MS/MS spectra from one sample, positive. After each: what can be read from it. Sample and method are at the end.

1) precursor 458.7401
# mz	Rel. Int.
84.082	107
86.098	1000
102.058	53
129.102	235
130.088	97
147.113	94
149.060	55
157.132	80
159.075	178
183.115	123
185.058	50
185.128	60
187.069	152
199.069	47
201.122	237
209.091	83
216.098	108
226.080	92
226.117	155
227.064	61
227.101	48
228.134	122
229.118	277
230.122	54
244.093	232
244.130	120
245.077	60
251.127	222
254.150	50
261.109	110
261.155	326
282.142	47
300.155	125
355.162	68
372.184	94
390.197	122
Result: Small ions: 86.098 C5H12N+, 84.082 C5H10N+. Formula: undetermined. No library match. It comes off at 2.3 min.

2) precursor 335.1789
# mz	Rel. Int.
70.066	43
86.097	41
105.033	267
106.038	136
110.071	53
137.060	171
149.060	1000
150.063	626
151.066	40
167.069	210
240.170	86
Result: Ranked ion formulas (unconfirmed): C14H27N2O7+ (score 0.10, explains 78%). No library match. It comes off at 2.3 min.

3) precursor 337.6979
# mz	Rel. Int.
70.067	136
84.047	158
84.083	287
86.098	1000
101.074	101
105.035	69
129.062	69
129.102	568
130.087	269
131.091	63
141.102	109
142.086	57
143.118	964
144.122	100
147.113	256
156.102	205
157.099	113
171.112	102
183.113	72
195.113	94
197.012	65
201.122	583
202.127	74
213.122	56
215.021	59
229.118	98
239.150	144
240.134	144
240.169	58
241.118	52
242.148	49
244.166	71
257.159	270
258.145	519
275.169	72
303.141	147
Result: Small ions: 86.098 C5H12N+, 70.067 C4H8N+. Formula: undetermined. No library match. It comes off at 2.4 min.

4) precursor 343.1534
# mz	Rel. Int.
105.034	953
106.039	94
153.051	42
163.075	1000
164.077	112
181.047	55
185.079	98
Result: Tentatively Di(propylene glycol) dibenzoate, CC(COCC(C)OC(=O)c1ccccc1)OC(=O)c1ccccc1 (C20H22O5, [M+H]+). Class: Benzene and substituted derivatives. Estimated probability 0.60. It comes off at 2.4 min.
Peak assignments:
  185.079 C9H13O4+
  163.075 C10H11O2+
  105.034 C7H5O+
Ranked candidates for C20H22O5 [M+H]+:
  Di(propylene glycol) dibenzoate, CC(COCC(C)OC(=O)c1ccccc1)OC(=O)c1ccccc1: 0.60
  2-(2-benzoyloxypropoxy)propyl benzoate, CC(COC(=O)c1ccccc1)OCC(C)OC(=O)c1ccccc1: 0.11
  3-(3-benzoyloxypropoxy)propyl benzoate, O=C(OCCCOCCCOC(=O)c1ccccc1)c1ccccc1: 0.10
  2-(1-benzoyloxypropan-2-yloxy)propyl benzoate, CC(COC(=O)c1ccccc1)OC(C)COC(=O)c1ccccc1: 0.09
  other: 0.10

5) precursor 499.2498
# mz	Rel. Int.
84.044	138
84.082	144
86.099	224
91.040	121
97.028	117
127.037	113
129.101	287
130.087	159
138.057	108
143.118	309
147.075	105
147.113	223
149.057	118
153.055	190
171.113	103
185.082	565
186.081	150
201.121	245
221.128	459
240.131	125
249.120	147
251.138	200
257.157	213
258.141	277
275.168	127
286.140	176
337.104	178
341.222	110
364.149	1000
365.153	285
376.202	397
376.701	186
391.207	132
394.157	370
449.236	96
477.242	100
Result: Small ions: 147.075 C5H11N2O3+, 84.082 C5H10N+. Formula: undetermined. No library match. It comes off at 2.4 min.

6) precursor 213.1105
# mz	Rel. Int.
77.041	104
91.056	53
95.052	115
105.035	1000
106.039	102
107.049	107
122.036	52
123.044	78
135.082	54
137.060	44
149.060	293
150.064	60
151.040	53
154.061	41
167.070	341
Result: Ion C11H17O4+, likely [M+H]+ of C11H16O4; structure open. Estimated probability 0.85. It comes off at 2.5 min.
Peak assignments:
  167.070 C9H11O3+ (C2H6O lost)
  151.040 C8H7O3+ (C3H10O lost)
  149.060 C9H9O2+ (C2H8O2 lost)
  137.060 C8H9O2+ (C3H8O2 lost)
  135.082 C9H11O+ (C2H6O3 lost)
  123.044 C7H7O2+ (C4H10O2 lost)
  107.049 C7H7O+
  105.035 C7H5O+
  91.056 C7H7+
Ranked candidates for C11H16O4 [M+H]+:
  4-(3-hydroxypropyl)-2,6-dimethoxyphenol, COc1cc(CCCO)cc(OC)c1O: 0.11
  2-[2-hydroxyethoxy(phenyl)methoxy]ethanol, OCCOC(OCCO)c1ccccc1: 0.04
  other: 0.85

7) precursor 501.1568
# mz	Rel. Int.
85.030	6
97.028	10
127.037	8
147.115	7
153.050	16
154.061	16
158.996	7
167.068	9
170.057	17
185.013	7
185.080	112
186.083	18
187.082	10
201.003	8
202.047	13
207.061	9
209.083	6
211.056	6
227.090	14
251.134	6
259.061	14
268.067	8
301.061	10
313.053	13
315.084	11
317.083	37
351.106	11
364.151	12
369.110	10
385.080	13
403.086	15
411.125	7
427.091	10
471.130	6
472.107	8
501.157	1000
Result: [M+Na]+ of C20H30O13; a weak lead is Kelampayoside A, COc1cc(OC2OC(COC3OCC(O)(CO)C3O)C(O)C(O)C2O)cc(OC)c1OC or something close to it. A better scan would help confirm this. Estimated probability 0.57. It comes off at 2.5 min.
Peak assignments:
  501.157 precursor
  317.083 C11H18NaO9+
  315.084 C17H15O6+
  209.083 C11H13O4+
  207.061 C9H12NaO4+
  167.068 C7H12NaO3+
  85.030 C4H5O2+

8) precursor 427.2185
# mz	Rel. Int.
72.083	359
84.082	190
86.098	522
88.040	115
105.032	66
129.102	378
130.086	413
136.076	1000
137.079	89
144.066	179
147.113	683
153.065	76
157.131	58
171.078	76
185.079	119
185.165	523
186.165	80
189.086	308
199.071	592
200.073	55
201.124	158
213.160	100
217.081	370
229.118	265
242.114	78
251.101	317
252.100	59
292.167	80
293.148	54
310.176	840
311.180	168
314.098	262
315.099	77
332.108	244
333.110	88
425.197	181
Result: Tentative composition C19H31N4O7+. Estimated probability 0.58. It comes off at 2.5 min.
Peak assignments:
  314.098 C12H16N3O7+
  310.176 C15H24N3O4+
  292.167 C15H22N3O3+
  242.114 C10H16N3O4+
  229.118 C10H17N2O4+
  217.081 C8H13N2O5+
  213.160 C11H21N2O2+
  201.124 C9H17N2O3+
  199.071 C8H11N2O4+
  189.086 C7H13N2O4+
  185.165 C10H21N2O+
  171.078 C7H11N2O3+
  153.065 C7H9N2O2+
  147.113 C6H15N2O2+
  144.066 C6H10NO3+
  136.076 C8H10NO+
  130.086 C6H12NO2+
  129.102 C6H13N2O+
  88.040 C3H6NO2+
  86.098 C5H12N+
  84.082 C5H10N+

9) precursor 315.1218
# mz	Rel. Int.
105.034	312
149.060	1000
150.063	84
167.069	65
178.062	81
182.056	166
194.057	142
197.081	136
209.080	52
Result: Likely Diethylene glycol dibenzoate, O=C(OCCOCCOC(=O)c1ccccc1)c1ccccc1 (C18H18O5, [M+H]+). Class: Benzene and substituted derivatives. Estimated probability 0.86. It comes off at 2.5 min.
Peak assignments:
  209.080 C11H13O4+ (piece *OCCOCCOC(=O)c1ccccc1)
  197.081 C10H13O4+
  167.069 C9H11O3+ (piece *OCCOC(=O)c1ccccc1)
  149.060 C9H9O2+ (piece *CCOC(=O)c1ccccc1)
  105.034 C7H5O+ benzoyl
Ranked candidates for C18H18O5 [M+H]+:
  Diethylene glycol dibenzoate, O=C(OCCOCCOC(=O)c1ccccc1)c1ccccc1: 0.86
  other: 0.14

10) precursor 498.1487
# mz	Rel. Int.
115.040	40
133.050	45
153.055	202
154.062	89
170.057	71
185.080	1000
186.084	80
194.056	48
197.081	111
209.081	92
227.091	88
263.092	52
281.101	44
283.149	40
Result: Tentative composition C19H29N3NaO9S+. Another ion of the same compound would help confirm this. Estimated probability 0.89. It comes off at 2.5 min.
Peak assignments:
  153.055 C8H9O3+
  133.050 C5H9O4+
  115.040 C5H7O3+

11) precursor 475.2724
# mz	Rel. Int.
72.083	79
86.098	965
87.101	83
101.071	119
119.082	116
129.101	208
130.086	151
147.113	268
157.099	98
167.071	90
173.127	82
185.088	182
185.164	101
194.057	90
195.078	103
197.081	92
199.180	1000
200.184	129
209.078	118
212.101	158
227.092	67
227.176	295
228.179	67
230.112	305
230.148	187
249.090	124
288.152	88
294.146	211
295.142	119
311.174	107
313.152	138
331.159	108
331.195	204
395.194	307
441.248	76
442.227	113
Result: Small ions: 101.071 C4H9N2O+, 86.098 C5H12N+. Formula: undetermined. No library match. It comes off at 2.6 min.

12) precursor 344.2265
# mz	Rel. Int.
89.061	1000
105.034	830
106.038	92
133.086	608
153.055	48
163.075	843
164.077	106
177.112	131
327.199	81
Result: Likely heptaethylene glycol, OCCOCCOCCOCCOCCOCCOCCO (C14H30O8, [M+NH4]+). Class: Organooxygen compounds. Estimated probability 0.88. It comes off at 2.6 min.
Peak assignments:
  327.199 C14H31O8+ (NH3 lost)
  177.112 C8H17O4+ (piece *CCOCCOCCOCCO)
  163.075 C10H11O2+
  153.055 C8H9O3+
  133.086 C6H13O3+ (piece *CCOCCOCCO)
  105.034 C7H5O+
  89.061 C4H9O2+ (piece *CCOCCO)
Ranked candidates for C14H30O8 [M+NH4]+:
  heptaethylene glycol, OCCOCCOCCOCCOCCOCCOCCO: 0.88
  other: 0.12

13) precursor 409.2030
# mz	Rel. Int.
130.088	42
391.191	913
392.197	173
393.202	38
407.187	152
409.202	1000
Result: Mass differences fit H2O to 391.191. Formula: undetermined. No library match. It comes off at 2.7 min.

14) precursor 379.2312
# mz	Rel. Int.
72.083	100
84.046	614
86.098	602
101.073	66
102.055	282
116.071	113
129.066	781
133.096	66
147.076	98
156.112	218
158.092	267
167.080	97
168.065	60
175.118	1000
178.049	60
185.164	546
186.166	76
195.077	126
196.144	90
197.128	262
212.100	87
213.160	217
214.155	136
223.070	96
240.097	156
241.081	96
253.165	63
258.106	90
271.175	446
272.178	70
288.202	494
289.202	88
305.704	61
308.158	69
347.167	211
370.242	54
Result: Small ions: 116.071 C5H10NO2+, 102.055 C4H8NO2+, 101.073 C4H9N2O+, 86.098 C5H12N+, 84.046 C4H6NO+. Formula: undetermined. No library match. It comes off at 2.7 min.

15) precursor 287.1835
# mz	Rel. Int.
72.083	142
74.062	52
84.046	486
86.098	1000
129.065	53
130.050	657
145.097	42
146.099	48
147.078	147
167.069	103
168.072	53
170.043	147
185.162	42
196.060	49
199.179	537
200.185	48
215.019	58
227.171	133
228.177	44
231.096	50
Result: Small ions: 86.098 C5H12N+, 84.046 C4H6NO+, 74.062 C3H8NO+. Formula: undetermined. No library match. It comes off at 2.8 min.

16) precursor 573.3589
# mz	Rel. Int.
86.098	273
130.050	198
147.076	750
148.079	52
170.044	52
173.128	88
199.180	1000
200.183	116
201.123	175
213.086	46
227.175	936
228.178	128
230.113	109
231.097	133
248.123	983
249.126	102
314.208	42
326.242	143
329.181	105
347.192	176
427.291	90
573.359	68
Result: [M+H]+ of C26H48N6O8; a weak lead is CCC(C)C(NC(=O)C(N)CC(C)C)C(=O)NC(C(=O)NC(C(=O)NC(CCC(N)=O)C(=O)O)C(C)O)C(C)C or something close to it. Estimated probability 0.52. It comes off at 2.8 min.
Peak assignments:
  573.359 precursor
  314.208 C15H28N3O4+
  248.123 C9H18N3O5+
  230.113 C9H16N3O4+
  227.175 C12H23N2O2+
  201.123 C9H17N2O3+
  199.180 C11H23N2O+
  173.128 C8H17N2O2+
  147.076 C5H11N2O3+
  130.050 C5H8NO3+
  86.098 C5H12N+
Ranked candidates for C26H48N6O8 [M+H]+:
  CCC(C)C(NC(=O)C(N)CC(C)C)C(=O)NC(C(=O)NC(C(=O)NC(CCC(N)=O)C(=O)O)C(C)O)C(C)C: 0.25
  other: 0.75

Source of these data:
Sample origin: Homo sapiens
Instrument: maXis
Preparation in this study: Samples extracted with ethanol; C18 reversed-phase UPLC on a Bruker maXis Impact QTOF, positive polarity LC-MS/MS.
Run details: material: oral cavity swab; method: C18 RP-UPLC maXis Impact positive mode; clinical group: healthy late preterm infant
Tags: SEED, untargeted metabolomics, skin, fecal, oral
